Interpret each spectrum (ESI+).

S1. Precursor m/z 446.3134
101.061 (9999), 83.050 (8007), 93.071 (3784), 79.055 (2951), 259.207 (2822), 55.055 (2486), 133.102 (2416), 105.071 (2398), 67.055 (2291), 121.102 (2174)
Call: Fragments with one fitting formula: 133.102 C10H13+, 121.102 C9H13+, 105.071 C8H9+, 101.061 C5H9O2+, 93.071 C7H9+, 83.050 C5H7O+, 79.055 C6H7+, 67.055 C5H7+. Ranked ion formulas (unconfirmed): C23H44NO7+ (86% of fragment height). Eluted at 4.0 min.

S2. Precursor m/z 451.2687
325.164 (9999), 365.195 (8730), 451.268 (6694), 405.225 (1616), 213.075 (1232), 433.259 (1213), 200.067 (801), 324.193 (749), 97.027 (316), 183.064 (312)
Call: Precursor loses H2O to 433.259. Ranked ion formulas (unconfirmed): C23H40NaO7+ (100% of fragment height). Eluted at 4.0 min.

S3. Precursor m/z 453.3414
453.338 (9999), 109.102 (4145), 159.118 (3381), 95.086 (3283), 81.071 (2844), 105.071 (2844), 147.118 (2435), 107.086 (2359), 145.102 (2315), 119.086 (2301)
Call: Ranked ion formulas (unconfirmed): C23H49O8+ (91% of fragment height); C27H49O3S+ (96% of fragment height). The first would be C23H48O8 as [M+H]+. Under C23H49O8+: fragment formulas: 159.118 C12H15+, 147.118 C11H15+, 145.102 C11H13+, 119.086 C9H11+, 109.102 C8H13+, 107.086 C8H11+, 105.071 C8H9+, 95.086 C7H11+, 81.071 C6H9+. Eluted at 4.0 min.

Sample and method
Species: Persicaria chinensis
Mass spectrometer: Q Exactive
Preparation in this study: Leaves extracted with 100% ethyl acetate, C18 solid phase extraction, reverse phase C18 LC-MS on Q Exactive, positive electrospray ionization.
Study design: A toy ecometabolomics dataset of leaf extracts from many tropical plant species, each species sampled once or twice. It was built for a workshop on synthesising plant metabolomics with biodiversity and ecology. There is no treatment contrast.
Run details: extract: ethyl acetate (100%); method: Q Exactive, reverse phase C18, ESI positive; material: leaves
Project: sdiv ecometabolomics toydataset
Repository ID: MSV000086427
